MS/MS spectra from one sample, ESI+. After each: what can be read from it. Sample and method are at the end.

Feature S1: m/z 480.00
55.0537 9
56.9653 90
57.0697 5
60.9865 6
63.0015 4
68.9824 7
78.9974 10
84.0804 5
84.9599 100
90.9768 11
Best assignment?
Likely inorganic or metal-containing ion. (p = 0.80). Observed at 2.7 min.

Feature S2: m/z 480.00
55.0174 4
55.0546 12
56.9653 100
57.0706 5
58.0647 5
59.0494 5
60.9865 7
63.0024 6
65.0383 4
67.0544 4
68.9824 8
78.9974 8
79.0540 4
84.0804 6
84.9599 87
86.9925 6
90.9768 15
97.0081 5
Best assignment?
Likely inorganic or metal-containing ion. (p = 0.80). Observed at 3.3 min.

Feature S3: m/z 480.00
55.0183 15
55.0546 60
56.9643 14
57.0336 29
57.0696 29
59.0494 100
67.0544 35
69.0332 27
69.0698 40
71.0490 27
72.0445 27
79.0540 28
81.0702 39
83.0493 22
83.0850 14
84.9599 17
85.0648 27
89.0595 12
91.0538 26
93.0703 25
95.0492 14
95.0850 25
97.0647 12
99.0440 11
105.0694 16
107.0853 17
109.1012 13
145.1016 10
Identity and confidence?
Small ions: 145.1016 C11H13+, 109.1012 C8H13+, 107.0853 C8H11+, 99.0440 C5H7O2+, 97.0647 C6H9O+, 95.0492 C6H7O+, 93.0703 C7H9+, 89.0595 C4H9O2+, 85.0648 C5H9O+, 83.0493 C5H7O+, 81.0702 C6H9+, 79.0540 C6H7+, 72.0445 C3H6NO+, 71.0490 C4H7O+, 69.0698 C5H9+, 69.0332 C4H5O+, 67.0544 C5H7+, 59.0494 C3H7O+, 57.0696 C4H9+, 57.0336 C3H5O+, 55.0546 C4H7+, 55.0183 C3H3O+. No formula scored well. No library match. Observed at 8.7 min.

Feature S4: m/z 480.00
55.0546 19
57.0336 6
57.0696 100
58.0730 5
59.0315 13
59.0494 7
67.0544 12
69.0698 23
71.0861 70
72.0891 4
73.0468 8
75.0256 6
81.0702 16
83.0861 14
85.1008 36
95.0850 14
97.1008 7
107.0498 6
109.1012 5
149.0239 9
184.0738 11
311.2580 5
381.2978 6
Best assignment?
Small ions: 109.1012 C8H13+, 97.1008 C7H13+, 85.1008 C6H13+, 81.0702 C6H9+, 69.0698 C5H9+, 67.0544 C5H7+, 59.0494 C3H7O+, 57.0696 C4H9+, 57.0336 C3H5O+, 55.0546 C4H7+. No formula scored well. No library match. Observed at 16.0 min.

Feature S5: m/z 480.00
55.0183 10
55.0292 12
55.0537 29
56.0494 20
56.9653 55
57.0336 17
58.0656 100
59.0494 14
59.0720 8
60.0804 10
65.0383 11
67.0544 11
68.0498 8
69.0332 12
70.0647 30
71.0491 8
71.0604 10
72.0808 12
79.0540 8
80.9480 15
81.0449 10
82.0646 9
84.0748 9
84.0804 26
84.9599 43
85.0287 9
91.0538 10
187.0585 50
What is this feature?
Likely inorganic or metal-containing ion. This scan alone may not settle the call. (p = 0.78). Observed at 1.3 min.

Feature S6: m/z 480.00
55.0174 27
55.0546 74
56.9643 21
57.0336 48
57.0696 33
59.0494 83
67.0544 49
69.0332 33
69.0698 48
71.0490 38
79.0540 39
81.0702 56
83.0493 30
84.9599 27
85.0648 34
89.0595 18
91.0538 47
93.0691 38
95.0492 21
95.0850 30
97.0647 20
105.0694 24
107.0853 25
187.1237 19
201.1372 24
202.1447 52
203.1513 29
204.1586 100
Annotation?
Small ions: 107.0853 C8H11+, 97.0647 C6H9O+, 95.0492 C6H7O+, 89.0595 C4H9O2+, 85.0648 C5H9O+, 83.0493 C5H7O+, 81.0702 C6H9+, 79.0540 C6H7+, 71.0490 C4H7O+, 69.0698 C5H9+, 69.0332 C4H5O+, 67.0544 C5H7+, 59.0494 C3H7O+, 57.0696 C4H9+, 57.0336 C3H5O+, 55.0546 C4H7+, 55.0174 C3H3O+. Possible markers: 89.0595 (polyethylene glycol unit). No formula scored well. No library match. Observed at 8.1 min.

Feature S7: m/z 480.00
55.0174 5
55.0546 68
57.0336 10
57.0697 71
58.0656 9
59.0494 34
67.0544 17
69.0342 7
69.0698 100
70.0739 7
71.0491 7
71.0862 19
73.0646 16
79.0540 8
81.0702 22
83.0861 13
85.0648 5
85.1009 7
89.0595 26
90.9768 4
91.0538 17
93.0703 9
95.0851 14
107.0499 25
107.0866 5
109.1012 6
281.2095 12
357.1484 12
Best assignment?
Small ions: 109.1012 C8H13+, 93.0703 C7H9+, 89.0595 C4H9O2+, 85.1009 C6H13+, 81.0702 C6H9+, 79.0540 C6H7+, 73.0646 C4H9O+, 71.0491 C4H7O+, 69.0698 C5H9+, 67.0544 C5H7+, 59.0494 C3H7O+, 58.0656 C3H8N+, 57.0697 C4H9+, 57.0336 C3H5O+, 55.0546 C4H7+. Possible markers: 89.0595 (polyethylene glycol unit). No formula scored well. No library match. Observed at 12.8 min.

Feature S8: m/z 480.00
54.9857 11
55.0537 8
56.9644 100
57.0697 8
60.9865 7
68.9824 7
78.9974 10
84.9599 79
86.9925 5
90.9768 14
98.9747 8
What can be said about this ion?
Likely inorganic or metal-containing ion. (p = 0.80). Observed at 0.7 min.

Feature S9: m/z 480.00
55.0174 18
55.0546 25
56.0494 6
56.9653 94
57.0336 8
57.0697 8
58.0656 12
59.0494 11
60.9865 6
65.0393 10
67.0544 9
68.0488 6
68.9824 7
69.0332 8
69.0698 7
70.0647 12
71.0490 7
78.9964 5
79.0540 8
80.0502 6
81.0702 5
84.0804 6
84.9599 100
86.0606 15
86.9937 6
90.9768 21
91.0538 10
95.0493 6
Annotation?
Likely inorganic or metal-containing ion. This scan alone may not settle the call. (p = 0.78). Observed at 3.9 min.

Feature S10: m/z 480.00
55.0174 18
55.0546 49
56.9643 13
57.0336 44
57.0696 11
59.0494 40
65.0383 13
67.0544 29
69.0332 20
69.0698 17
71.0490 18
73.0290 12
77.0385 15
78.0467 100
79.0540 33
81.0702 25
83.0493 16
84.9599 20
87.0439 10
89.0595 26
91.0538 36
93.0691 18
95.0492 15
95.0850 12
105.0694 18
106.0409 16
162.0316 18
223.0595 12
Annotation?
Small ions: 95.0492 C6H7O+, 89.0595 C4H9O2+, 87.0439 C4H7O2+, 83.0493 C5H7O+, 81.0702 C6H9+, 79.0540 C6H7+, 77.0385 C6H5+, 71.0490 C4H7O+, 69.0698 C5H9+, 69.0332 C4H5O+, 67.0544 C5H7+, 65.0383 C5H5+, 59.0494 C3H7O+, 57.0696 C4H9+, 57.0336 C3H5O+, 55.0546 C4H7+, 55.0174 C3H3O+. Possible markers: 89.0595 (polyethylene glycol unit). No formula scored well. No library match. Observed at 6.3 min.

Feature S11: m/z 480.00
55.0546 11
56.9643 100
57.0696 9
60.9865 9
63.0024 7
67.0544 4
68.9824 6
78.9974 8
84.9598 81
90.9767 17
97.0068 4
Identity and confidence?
Likely inorganic or metal-containing ion. (p = 0.80). Observed at 19.7 min.

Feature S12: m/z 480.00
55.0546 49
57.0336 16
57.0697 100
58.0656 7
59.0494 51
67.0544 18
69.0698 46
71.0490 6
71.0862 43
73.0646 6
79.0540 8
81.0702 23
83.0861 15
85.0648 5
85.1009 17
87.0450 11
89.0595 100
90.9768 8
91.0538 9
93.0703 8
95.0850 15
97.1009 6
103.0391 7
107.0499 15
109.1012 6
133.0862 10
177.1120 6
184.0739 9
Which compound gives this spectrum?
Small ions: 133.0862 C6H13O3+, 109.1012 C8H13+, 103.0391 C4H7O3+, 97.1009 C7H13+, 93.0703 C7H9+, 89.0595 C4H9O2+, 85.1009 C6H13+, 85.0648 C5H9O+, 81.0702 C6H9+, 79.0540 C6H7+, 73.0646 C4H9O+, 71.0490 C4H7O+, 69.0698 C5H9+, 67.0544 C5H7+, 59.0494 C3H7O+, 58.0656 C3H8N+, 57.0697 C4H9+, 57.0336 C3H5O+, 55.0546 C4H7+. Possible markers: 89.0595 (polyethylene glycol unit). No formula scored well. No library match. Observed at 13.6 min.

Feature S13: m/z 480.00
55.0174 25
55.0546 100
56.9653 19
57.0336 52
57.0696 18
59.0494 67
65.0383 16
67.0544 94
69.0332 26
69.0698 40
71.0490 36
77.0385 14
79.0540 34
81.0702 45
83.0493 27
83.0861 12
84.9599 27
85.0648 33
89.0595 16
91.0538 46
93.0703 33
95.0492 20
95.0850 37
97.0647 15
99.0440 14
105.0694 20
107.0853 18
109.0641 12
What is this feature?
Small ions: 107.0853 C8H11+, 99.0440 C5H7O2+, 97.0647 C6H9O+, 95.0492 C6H7O+, 93.0703 C7H9+, 89.0595 C4H9O2+, 85.0648 C5H9O+, 83.0493 C5H7O+, 81.0702 C6H9+, 79.0540 C6H7+, 77.0385 C6H5+, 71.0490 C4H7O+, 69.0698 C5H9+, 69.0332 C4H5O+, 67.0544 C5H7+, 65.0383 C5H5+, 59.0494 C3H7O+, 57.0696 C4H9+, 57.0336 C3H5O+, 55.0546 C4H7+, 55.0174 C3H3O+. Possible markers: 89.0595 (polyethylene glycol unit). No formula scored well. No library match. Observed at 7.5 min.

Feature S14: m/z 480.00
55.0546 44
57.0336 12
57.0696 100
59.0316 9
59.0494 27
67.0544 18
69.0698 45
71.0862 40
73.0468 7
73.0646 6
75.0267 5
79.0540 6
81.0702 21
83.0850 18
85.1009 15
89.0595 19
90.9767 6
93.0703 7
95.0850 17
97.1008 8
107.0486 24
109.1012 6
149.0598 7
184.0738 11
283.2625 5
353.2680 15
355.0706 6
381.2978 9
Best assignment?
Small ions: 109.1012 C8H13+, 97.1008 C7H13+, 93.0703 C7H9+, 89.0595 C4H9O2+, 85.1009 C6H13+, 81.0702 C6H9+, 79.0540 C6H7+, 73.0646 C4H9O+, 69.0698 C5H9+, 67.0544 C5H7+, 59.0494 C3H7O+, 57.0696 C4H9+, 57.0336 C3H5O+, 55.0546 C4H7+. Possible markers: 89.0595 (polyethylene glycol unit). No formula scored well. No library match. Observed at 14.8 min.

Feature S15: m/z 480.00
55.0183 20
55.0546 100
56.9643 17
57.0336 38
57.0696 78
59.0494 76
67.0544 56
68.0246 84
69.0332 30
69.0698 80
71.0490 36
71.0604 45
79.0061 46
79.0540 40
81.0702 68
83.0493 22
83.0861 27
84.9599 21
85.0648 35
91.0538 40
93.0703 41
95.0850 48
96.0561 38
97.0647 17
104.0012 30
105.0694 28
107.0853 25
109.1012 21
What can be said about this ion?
Small ions: 109.1012 C8H13+, 107.0853 C8H11+, 97.0647 C6H9O+, 96.0561 C4H6N3+, 93.0703 C7H9+, 85.0648 C5H9O+, 83.0493 C5H7O+, 81.0702 C6H9+, 79.0540 C6H7+, 71.0604 C3H7N2+, 71.0490 C4H7O+, 69.0698 C5H9+, 69.0332 C4H5O+, 68.0246 C2H2N3+, 67.0544 C5H7+, 59.0494 C3H7O+, 57.0696 C4H9+, 57.0336 C3H5O+, 55.0546 C4H7+, 55.0183 C3H3O+. No formula scored well. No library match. Observed at 10.0 min.

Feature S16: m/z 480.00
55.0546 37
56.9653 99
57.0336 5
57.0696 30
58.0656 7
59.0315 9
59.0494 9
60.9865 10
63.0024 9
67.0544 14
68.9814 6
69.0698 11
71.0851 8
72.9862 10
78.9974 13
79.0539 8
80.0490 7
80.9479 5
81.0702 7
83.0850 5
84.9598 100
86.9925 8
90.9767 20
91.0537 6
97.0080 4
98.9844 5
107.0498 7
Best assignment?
Likely inorganic or metal-containing ion. This scan alone may not settle the call. (p = 0.78). Observed at 17.8 min.

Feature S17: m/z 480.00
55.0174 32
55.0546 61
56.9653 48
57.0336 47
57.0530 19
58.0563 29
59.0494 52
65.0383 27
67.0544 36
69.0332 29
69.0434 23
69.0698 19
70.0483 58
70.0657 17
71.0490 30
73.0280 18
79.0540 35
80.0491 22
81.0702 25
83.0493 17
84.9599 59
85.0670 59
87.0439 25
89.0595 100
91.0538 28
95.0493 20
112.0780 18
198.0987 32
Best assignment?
Small ions: 95.0493 C6H7O+, 89.0595 C4H9O2+, 87.0439 C4H7O2+, 83.0493 C5H7O+, 81.0702 C6H9+, 79.0540 C6H7+, 73.0280 C3H5O2+, 71.0490 C4H7O+, 69.0698 C5H9+, 69.0332 C4H5O+, 67.0544 C5H7+, 65.0383 C5H5+, 59.0494 C3H7O+, 57.0336 C3H5O+, 55.0546 C4H7+, 55.0174 C3H3O+. Possible markers: 89.0595 (polyethylene glycol unit). No formula scored well. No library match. Observed at 5.1 min.

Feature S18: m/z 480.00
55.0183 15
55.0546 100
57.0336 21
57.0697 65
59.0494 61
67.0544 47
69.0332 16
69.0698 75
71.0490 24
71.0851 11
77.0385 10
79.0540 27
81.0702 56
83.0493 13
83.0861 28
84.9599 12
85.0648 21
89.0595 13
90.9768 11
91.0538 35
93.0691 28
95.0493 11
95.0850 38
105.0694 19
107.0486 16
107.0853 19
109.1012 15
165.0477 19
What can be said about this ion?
Small ions: 109.1012 C8H13+, 107.0853 C8H11+, 95.0493 C6H7O+, 89.0595 C4H9O2+, 85.0648 C5H9O+, 83.0493 C5H7O+, 81.0702 C6H9+, 79.0540 C6H7+, 77.0385 C6H5+, 71.0851 C5H11+, 71.0490 C4H7O+, 69.0698 C5H9+, 69.0332 C4H5O+, 67.0544 C5H7+, 59.0494 C3H7O+, 57.0697 C4H9+, 57.0336 C3H5O+, 55.0546 C4H7+, 55.0183 C3H3O+. No formula scored well. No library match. Observed at 11.2 min.

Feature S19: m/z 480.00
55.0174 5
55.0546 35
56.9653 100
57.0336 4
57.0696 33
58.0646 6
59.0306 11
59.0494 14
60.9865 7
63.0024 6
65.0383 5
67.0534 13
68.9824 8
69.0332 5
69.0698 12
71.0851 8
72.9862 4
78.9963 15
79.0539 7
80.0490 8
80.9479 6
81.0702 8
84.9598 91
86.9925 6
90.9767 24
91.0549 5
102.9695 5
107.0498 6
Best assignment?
Likely inorganic or metal-containing ion. This scan alone may not settle the call. (p = 0.78). Observed at 18.4 min.

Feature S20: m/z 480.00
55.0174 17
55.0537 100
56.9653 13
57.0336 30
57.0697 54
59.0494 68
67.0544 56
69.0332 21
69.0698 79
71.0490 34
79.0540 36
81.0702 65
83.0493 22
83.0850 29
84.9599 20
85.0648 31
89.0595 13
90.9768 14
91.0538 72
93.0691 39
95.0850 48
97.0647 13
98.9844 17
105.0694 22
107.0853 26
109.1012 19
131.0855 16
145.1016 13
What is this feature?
Small ions: 145.1016 C11H13+, 131.0855 C10H11+, 109.1012 C8H13+, 107.0853 C8H11+, 97.0647 C6H9O+, 89.0595 C4H9O2+, 85.0648 C5H9O+, 83.0493 C5H7O+, 81.0702 C6H9+, 79.0540 C6H7+, 71.0490 C4H7O+, 69.0698 C5H9+, 69.0332 C4H5O+, 67.0544 C5H7+, 59.0494 C3H7O+, 57.0697 C4H9+, 57.0336 C3H5O+, 55.0174 C3H3O+. No formula scored well. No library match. Observed at 10.6 min.

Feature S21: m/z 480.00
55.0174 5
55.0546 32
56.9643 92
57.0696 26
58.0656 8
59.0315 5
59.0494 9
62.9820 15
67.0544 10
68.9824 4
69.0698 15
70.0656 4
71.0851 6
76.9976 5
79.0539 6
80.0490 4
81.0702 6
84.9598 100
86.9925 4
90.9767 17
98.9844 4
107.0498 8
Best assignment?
Likely inorganic or metal-containing ion. This scan alone may not settle the call. (p = 0.78). Observed at 17.2 min.

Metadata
Study organism: Water
Preparation in this study: Passive sampler HLB disks freeze-dried, spiked with isotope-labelled standards, extracted with acetone, exchanged to methanol; reversed-phase LC-HRMS, pre-defined or in-house method.
Sample: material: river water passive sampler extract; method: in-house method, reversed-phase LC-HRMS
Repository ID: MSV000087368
